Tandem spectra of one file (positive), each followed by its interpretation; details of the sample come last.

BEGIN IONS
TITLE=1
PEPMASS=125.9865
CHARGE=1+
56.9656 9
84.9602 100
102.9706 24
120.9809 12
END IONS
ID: Reads as calcium adduct ion (CaC3H4NO2+). Estimated probability 0.65. It comes off at 155 s.

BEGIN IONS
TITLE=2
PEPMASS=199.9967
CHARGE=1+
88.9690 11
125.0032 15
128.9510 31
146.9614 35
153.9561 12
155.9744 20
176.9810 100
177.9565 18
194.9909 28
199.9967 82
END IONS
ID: Likely inorganic or metal-containing ion. Estimated probability 0.80. It comes off at 160 s.

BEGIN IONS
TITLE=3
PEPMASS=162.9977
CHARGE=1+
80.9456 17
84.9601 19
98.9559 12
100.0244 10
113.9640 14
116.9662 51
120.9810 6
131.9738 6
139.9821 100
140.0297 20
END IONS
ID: Likely inorganic or metal-containing ion. Estimated probability 0.80. It comes off at 162 s.

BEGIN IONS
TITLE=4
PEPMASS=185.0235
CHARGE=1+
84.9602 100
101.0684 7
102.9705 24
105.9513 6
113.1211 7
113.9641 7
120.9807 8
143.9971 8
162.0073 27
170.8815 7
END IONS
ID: Reads as calcium adduct ion (CaC5H9N2O3+). Estimated probability 0.93. It comes off at 163 s.

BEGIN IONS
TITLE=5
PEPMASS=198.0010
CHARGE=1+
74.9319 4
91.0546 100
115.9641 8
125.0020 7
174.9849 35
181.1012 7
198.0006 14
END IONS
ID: Likely inorganic or metal-containing ion. A better scan would help confirm this. Estimated probability 0.78. It comes off at 164 s.

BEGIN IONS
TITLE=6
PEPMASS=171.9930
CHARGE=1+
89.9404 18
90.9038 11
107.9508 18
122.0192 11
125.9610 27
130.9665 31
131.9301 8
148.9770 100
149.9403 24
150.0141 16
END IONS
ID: Likely inorganic or metal-containing ion. Estimated probability 0.80. It comes off at 171 s.

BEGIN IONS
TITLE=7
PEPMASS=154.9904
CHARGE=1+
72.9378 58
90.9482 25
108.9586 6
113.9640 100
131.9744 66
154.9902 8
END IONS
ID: Likely inorganic or metal-containing ion. Estimated probability 0.80. It comes off at 177 s.

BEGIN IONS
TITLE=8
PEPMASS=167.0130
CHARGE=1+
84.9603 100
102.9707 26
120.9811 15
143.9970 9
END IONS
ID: Likely inorganic or metal-containing ion. Estimated probability 0.80. It comes off at 178 s.

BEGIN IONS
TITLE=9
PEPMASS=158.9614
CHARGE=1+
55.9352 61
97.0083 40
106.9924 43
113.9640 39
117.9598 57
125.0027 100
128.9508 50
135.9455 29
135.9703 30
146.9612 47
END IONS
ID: Likely inorganic or metal-containing ion. Estimated probability 0.80. It comes off at 179 s.

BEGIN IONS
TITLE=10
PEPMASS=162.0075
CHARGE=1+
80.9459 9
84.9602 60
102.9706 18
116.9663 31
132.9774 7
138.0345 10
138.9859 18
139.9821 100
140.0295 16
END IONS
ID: Likely inorganic or metal-containing ion. Estimated probability 0.80. It comes off at 179 s.

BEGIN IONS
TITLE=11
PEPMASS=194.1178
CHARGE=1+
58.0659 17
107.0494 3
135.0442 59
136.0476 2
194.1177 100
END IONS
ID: Tentatively (4-carboxyphenyl)methyl-trimethylazanium, C[N+](C)(C)Cc1ccc(C(=O)O)cc1 (C11H16NO2, [M]+). Estimated probability 0.58. It comes off at 184 s.
Possible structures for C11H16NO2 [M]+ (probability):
- (4-carboxyphenyl)methyl-trimethylazanium, C[N+](C)(C)Cc1ccc(C(=O)O)cc1 0.58
- (3-carboxyphenyl)methyl-trimethylazanium, C[N+](C)(C)Cc1cccc(C(=O)O)c1 0.06
- something else 0.36
Peak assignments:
- 194.1177: C11H16NO2+ precursor
- 135.0442: C8H7O2+ loss of C3H9N
- 107.0494: C7H7O+ loss of C4H9NO
- 58.0659: C3H8N+ loss of C8H8O2

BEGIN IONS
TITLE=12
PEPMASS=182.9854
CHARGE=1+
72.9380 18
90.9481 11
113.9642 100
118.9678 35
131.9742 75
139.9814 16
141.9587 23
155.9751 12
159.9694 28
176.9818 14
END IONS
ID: Likely inorganic or metal-containing ion. Estimated probability 0.80. It comes off at 184 s.

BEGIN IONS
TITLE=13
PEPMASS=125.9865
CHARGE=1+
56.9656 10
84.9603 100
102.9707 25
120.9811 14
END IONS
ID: Reads as calcium adduct ion (CaC3H4NO2+). Estimated probability 0.65. It comes off at 186 s.

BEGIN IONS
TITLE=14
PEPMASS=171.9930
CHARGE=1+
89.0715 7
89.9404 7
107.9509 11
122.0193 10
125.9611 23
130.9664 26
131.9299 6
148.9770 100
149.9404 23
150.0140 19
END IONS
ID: Likely inorganic or metal-containing ion. Estimated probability 0.80. It comes off at 201 s.

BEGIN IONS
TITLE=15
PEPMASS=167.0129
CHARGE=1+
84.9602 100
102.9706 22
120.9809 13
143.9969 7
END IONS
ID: Likely inorganic or metal-containing ion. Estimated probability 0.80. It comes off at 208 s.

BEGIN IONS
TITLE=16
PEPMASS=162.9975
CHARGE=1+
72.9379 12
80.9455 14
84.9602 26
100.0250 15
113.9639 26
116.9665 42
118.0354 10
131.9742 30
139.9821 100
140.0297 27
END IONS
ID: Likely inorganic or metal-containing ion. Estimated probability 0.80. It comes off at 209 s.

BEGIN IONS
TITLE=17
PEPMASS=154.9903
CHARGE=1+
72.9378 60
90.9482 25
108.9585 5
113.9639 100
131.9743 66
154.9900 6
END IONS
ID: Likely inorganic or metal-containing ion. Estimated probability 0.80. It comes off at 211 s.

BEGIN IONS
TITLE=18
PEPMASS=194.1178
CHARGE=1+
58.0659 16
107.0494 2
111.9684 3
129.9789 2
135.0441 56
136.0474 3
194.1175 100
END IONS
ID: Tentatively (4-carboxyphenyl)methyl-trimethylazanium, C[N+](C)(C)Cc1ccc(C(=O)O)cc1 (C11H16NO2, [M]+). Estimated probability 0.58. It comes off at 214 s.
Possible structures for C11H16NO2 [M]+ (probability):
- (4-carboxyphenyl)methyl-trimethylazanium, C[N+](C)(C)Cc1ccc(C(=O)O)cc1 0.58
- (3-carboxyphenyl)methyl-trimethylazanium, C[N+](C)(C)Cc1cccc(C(=O)O)c1 0.06
- something else 0.36
Peak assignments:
- 194.1175: C11H16NO2+ precursor
- 135.0441: C8H7O2+ loss of C3H9N
- 58.0659: C3H8N+ loss of C8H8O2

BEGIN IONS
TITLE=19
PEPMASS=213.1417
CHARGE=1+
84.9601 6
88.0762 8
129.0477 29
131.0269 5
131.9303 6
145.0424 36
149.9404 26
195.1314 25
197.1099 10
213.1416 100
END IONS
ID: Mass differences fit H2O to 195.1314. Formula: undetermined. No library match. It comes off at 214 s.

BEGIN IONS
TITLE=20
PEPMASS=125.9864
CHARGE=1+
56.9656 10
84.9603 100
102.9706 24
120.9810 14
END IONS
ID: Reads as calcium adduct ion (CaC3H4NO2+). Estimated probability 0.65. It comes off at 216 s.

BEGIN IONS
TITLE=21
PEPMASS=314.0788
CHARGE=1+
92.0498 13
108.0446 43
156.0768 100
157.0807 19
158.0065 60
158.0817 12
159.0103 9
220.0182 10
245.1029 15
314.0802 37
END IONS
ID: Formula: undetermined. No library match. It comes off at 217 s.

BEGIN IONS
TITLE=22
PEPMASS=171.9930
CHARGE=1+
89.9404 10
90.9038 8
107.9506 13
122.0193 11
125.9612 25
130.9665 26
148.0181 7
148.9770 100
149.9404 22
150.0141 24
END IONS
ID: Likely inorganic or metal-containing ion. Estimated probability 0.80. It comes off at 231 s.

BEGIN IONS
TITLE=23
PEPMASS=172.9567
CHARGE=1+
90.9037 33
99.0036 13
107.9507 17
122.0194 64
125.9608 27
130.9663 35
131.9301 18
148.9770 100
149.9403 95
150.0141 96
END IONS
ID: Likely inorganic or metal-containing ion. Estimated probability 0.80. It comes off at 236 s.

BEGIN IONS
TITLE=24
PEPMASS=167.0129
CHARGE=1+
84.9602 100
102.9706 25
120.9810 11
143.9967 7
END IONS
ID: Likely inorganic or metal-containing ion. Estimated probability 0.80. It comes off at 239 s.

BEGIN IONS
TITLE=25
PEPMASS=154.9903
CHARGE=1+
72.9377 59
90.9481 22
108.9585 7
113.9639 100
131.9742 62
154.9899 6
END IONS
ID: Likely inorganic or metal-containing ion. Estimated probability 0.80. It comes off at 242 s.

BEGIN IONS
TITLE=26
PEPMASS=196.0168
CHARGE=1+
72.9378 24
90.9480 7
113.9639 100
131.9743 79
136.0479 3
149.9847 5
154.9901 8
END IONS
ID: Likely inorganic or metal-containing ion. Estimated probability 0.80. It comes off at 242 s.

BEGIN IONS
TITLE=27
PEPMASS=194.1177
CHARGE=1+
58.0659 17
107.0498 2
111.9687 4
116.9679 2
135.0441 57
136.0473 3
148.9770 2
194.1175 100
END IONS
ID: Tentatively (4-carboxyphenyl)methyl-trimethylazanium, C[N+](C)(C)Cc1ccc(C(=O)O)cc1 (C11H16NO2, [M]+). Estimated probability 0.58. It comes off at 244 s.
Possible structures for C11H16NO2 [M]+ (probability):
- (4-carboxyphenyl)methyl-trimethylazanium, C[N+](C)(C)Cc1ccc(C(=O)O)cc1 0.58
- (3-carboxyphenyl)methyl-trimethylazanium, C[N+](C)(C)Cc1cccc(C(=O)O)c1 0.06
- something else 0.36
Peak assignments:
- 194.1175: C11H16NO2+ precursor
- 135.0441: C8H7O2+ loss of C3H9N
- 107.0498: C7H7O+ loss of C4H9NO
- 58.0659: C3H8N+ loss of C8H8O2

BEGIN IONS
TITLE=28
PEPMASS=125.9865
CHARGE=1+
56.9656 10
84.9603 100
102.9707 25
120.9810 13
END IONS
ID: Reads as calcium adduct ion (CaC3H4NO2+). Estimated probability 0.65. It comes off at 246 s.

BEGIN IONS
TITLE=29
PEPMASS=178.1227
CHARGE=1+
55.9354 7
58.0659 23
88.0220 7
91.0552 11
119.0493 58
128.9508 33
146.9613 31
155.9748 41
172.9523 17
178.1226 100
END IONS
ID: Ion formula C11H16NO+; adduct and structure open. It comes off at 249 s.

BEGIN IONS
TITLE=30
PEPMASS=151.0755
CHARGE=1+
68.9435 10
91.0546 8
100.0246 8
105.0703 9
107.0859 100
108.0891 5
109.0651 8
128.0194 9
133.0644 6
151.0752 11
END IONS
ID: Ion C9H11O2+, likely [M+H]+ of C9H10O2; structure open. A better scan would help confirm this. Estimated probability 0.75. It comes off at 250 s.
Possible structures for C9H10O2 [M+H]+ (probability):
- 3,5-dimethylbenzoic acid, Cc1cc(C)cc(C(=O)O)c1 0.10
- 2,3-dimethylbenzoic acid, Cc1cccc(C(=O)O)c1C 0.06
- 2,4-dimethylbenzoic acid, Cc1ccc(C(=O)O)c(C)c1 0.04
- 4-ethylbenzoic-acid, CCc1ccc(C(=O)O)cc1 0.04
- Hydrocinnamic acid, O=C(O)CCc1ccccc1 0.04
- something else 0.72
Peak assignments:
- 151.0752: C9H11O2+ precursor
- 133.0644: C9H9O+ loss of H2O
- 109.0651: C7H9O+ loss of C2H2O
- 107.0859: C8H11+ loss of CO2
- 105.0703: C8H9+ loss of CH2O2
- 91.0546: C7H7+ loss of C2H4O2

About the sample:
MS platform: Q Exactive
Run type: blank
Method: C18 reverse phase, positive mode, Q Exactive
Project: ONR Primary - Stool and Plasma
